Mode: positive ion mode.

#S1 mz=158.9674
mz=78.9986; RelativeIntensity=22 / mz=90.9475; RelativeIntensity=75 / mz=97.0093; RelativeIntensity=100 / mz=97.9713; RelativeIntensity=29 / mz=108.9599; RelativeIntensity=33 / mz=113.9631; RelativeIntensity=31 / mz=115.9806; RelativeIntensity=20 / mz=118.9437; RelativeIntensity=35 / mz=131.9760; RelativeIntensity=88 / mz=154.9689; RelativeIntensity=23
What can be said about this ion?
Reads as inorganic or metal-containing ion. This scan alone may not settle the call. (p = 0.76). It comes off at 112 s.

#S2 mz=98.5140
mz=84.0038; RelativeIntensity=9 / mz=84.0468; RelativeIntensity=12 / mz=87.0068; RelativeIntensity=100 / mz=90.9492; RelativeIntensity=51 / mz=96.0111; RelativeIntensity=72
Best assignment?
Formula: undetermined. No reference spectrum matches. It comes off at 125 s.

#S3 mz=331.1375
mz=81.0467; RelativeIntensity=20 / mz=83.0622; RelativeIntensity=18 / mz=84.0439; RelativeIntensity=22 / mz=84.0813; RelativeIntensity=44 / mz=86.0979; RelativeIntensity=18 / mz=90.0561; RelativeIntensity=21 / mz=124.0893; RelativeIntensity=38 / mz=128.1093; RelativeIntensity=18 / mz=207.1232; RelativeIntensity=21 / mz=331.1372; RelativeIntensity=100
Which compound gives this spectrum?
By mass alone: 90.0561 C3H8NO2+, 86.0979 C5H12N+, 84.0813 C5H10N+, 83.0622 C4H7N2+, 81.0467 C4H5N2+. Commonly read as 86.0979 (leucine or isoleucine immonium), 84.0813 (lysine or pipecolate immonium), though other structures fit. Formula: undetermined. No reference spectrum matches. It comes off at 136 s.

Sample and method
Acquired on: maXis
Sample metadata: run type: pooled QC
Project: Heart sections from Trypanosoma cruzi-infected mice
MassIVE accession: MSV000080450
